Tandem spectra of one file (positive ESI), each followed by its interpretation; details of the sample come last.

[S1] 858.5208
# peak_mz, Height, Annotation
826.220, 58, 
772.823, 67, 
771.574, 383, 
761.510, 91, 
760.626, 140, 
691.633, 42, 
673.535, 999, C40H74NaO6+ (loss of C6H4NO4P)
652.728, 120, 
651.746, 253, 
575.324, 72, 
574.233, 61, 
487.323, 33, 
207.965, 79, 
184.044, 30, 
Annotation: Ion C46H78NNaO10P+, likely [M+Na]+ of C46H78NO10P; structure open. Likely class: Glycerophospholipids. This scan alone may not settle the call. Eluted at 50.7 min.

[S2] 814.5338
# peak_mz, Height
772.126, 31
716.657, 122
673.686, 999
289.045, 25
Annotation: Composition C47H77NO8P+; not identified further. This scan alone may not settle the call. Some main peaks are unassigned, so the spectrum may be mixed. Eluted at 50.8 min.

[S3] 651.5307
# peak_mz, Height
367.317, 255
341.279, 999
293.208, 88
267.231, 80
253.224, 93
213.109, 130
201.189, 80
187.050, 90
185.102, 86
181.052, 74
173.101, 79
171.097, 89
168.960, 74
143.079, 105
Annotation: Composition C43H71O4+; not identified further. This scan alone may not settle the call. Some main peaks are unassigned, so the spectrum may be mixed. Eluted at 50.9 min.

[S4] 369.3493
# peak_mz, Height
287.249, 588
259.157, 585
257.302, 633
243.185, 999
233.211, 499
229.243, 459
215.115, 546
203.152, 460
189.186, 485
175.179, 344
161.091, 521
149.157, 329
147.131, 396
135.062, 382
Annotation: Composition C27H45+; not identified further. This scan alone may not settle the call. Some main peaks are unassigned, so the spectrum may be mixed. Eluted at 51.0 min.

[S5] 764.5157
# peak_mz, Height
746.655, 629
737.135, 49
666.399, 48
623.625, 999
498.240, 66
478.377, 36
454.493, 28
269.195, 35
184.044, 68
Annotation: Composition C43H75NO8P+; not identified further. This scan alone may not settle the call. Some main peaks are unassigned, so the spectrum may be mixed. Eluted at 51.1 min.

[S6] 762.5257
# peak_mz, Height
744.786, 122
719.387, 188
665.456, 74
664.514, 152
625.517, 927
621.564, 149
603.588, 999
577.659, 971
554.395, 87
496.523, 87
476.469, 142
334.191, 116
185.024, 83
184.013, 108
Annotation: Composition C40H77NO10P+; not identified further. This scan alone may not settle the call. Eluted at 51.1 min.

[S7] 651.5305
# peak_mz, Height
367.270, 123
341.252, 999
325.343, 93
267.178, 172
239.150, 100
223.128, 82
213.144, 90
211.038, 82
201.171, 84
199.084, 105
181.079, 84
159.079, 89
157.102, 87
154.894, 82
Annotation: Composition C43H71O4+; not identified further. This scan alone may not settle the call. Some main peaks are unassigned, so the spectrum may be mixed. Eluted at 51.9 min.

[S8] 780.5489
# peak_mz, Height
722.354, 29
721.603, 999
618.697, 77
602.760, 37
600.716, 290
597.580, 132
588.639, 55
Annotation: Ion formula probably C44H79NO8P+. Some main peaks are unassigned, so the spectrum may be mixed. Eluted at 52.0 min.

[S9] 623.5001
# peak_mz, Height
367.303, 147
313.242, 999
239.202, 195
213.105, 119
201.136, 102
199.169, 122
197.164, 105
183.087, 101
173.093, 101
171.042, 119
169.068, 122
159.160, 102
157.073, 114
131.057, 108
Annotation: Composition C41H67O4+; not identified further. This scan alone may not settle the call. Some main peaks are unassigned, so the spectrum may be mixed. Eluted at 52.1 min.

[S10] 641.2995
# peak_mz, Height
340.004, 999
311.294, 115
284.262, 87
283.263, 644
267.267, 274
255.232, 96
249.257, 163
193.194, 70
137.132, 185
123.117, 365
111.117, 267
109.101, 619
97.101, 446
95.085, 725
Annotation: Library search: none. Formula: undetermined. Fragments with one fitting formula: 137.132 C10H17+, 123.117 C9H15+, 111.117 C8H15+, 109.101 C8H13+, 97.101 C7H13+, 95.085 C7H11+. Eluted at 52.4 min.

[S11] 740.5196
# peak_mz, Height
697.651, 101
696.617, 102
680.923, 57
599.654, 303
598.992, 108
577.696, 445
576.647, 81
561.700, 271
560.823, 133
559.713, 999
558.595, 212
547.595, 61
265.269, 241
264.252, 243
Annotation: Ion formula probably C41H75NO8P+. Some main peaks are unassigned, so the spectrum may be mixed. Eluted at 52.7 min.

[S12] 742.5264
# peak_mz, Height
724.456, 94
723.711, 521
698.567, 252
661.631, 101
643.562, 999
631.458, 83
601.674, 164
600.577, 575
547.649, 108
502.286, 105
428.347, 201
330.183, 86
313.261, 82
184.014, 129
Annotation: Ion formula probably C41H75NO8P+. The selected precursor is its M+2 isotope peak. Eluted at 52.8 min.

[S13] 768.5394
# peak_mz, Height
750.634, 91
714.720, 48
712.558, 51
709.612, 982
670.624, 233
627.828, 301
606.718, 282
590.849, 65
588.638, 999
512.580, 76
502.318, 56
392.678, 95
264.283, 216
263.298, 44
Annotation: Ion formula probably C43H77NO8P+. The selected precursor is its M+2 isotope peak. Eluted at 53.3 min.

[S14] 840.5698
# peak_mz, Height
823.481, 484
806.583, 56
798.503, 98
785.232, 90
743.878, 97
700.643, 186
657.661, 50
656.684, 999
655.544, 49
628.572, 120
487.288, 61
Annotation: Ion formula probably C46H83NO10P+. Some main peaks are unassigned, so the spectrum may be mixed. Eluted at 53.4 min.

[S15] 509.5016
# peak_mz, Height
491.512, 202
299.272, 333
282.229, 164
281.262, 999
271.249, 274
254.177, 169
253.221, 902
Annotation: Composition C32H65N2O2+; not identified further. This scan alone may not settle the call. Eluted at 53.8 min.

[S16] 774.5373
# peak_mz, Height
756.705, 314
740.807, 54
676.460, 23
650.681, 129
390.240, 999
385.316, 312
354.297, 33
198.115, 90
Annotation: Composition C45H77NO7P+; not identified further. Likely class: Glycerophospholipids. This scan alone may not settle the call. Eluted at 54.4 min.

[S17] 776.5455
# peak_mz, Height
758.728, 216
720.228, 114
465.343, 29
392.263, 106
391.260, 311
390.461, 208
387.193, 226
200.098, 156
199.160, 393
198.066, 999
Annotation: Ion formula probably C45H77NO7P+. The selected precursor is its M+2 isotope peak. Eluted at 54.5 min.

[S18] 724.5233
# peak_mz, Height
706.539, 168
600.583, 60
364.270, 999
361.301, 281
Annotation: Ion formula probably C41H75NO7P+. Eluted at 54.8 min.

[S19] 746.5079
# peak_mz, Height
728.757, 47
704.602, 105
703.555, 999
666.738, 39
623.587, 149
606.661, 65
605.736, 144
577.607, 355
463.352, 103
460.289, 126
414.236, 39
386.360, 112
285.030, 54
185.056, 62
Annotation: Ion formula probably C41H74NNaO7P+. This scan alone may not settle the call. Some main peaks are unassigned, so the spectrum may be mixed. Eluted at 55.1 min.

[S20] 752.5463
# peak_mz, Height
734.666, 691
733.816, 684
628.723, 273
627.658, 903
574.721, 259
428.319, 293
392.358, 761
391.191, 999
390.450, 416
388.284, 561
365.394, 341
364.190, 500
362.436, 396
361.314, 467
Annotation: Ion formula probably C43H77NO7P+. The selected precursor is its M+2 isotope peak. Eluted at 55.1 min.

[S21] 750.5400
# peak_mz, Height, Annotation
732.574, 165, 
609.620, 39, 
390.266, 999, 
387.335, 83, 
364.271, 173, 
361.261, 234, C22H35NO3+•
184.023, 24, 
Annotation: Composition C43H77NO7P+; not identified further. Likely class: Glycerophospholipids. This scan alone may not settle the call. Eluted at 55.2 min.

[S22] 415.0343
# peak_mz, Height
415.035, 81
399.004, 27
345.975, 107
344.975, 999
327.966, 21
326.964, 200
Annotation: Likely inorganic or metal-containing ion. Eluted at 55.2 min.

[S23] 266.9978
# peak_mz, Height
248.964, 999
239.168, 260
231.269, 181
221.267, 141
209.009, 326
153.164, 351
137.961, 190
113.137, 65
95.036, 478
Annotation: Likely inorganic or metal-containing ion. This scan alone may not settle the call. Eluted at 55.3 min.

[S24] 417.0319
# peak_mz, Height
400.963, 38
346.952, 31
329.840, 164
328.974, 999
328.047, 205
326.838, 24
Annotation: Likely inorganic or metal-containing ion. Eluted at 55.3 min.

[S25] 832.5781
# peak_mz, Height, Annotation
774.501, 27, 
773.549, 999, C46H78O7P+ (loss of H6NNaO)
649.541, 162, 
Annotation: Ion formula probably C46H84NNaO8P+. Likely class: Glycerophospholipids. This scan alone may not settle the call. Eluted at 55.3 min.

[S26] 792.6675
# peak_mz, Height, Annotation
630.713, 303, 
614.746, 130, 
612.644, 999, C43H82N+ (loss of C5H8O7)
601.048, 36, 
264.268, 391, C18H34N+
Annotation: Ion formula probably C48H90NO7+. Eluted at 55.3 min.

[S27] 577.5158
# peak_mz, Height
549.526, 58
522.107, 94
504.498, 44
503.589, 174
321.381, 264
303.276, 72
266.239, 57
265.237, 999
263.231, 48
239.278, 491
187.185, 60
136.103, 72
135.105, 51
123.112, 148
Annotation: Composition C37H69O4+; not identified further. This scan alone may not settle the call. Eluted at 55.5 min.

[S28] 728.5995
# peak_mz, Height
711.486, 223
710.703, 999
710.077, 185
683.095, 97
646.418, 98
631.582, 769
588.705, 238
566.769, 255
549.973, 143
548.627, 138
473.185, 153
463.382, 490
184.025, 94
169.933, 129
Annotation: Composition C42H82NO8+; not identified further. This scan alone may not settle the call. Some main peaks are unassigned, so the spectrum may be mixed. Eluted at 55.5 min.

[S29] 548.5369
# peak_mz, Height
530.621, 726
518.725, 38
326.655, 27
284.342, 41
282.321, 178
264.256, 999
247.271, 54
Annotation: Composition C36H70NO2+; not identified further. This scan alone may not settle the call. Some main peaks are unassigned, so the spectrum may be mixed. Eluted at 55.6 min.

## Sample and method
Sample origin: Mus musculus
MS platform: LTQ Orbitrap Velos
Preparation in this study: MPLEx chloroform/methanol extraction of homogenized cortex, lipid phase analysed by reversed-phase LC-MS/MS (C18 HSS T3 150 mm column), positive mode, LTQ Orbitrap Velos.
Material: brain cortex
Extract: MPLEx chloroform/methanol, lipid phase
Time: 4 days
Method: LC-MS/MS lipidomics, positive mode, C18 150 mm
Strain: C57BL/6J
Treatment: West Nile virus E218A mutant
Project: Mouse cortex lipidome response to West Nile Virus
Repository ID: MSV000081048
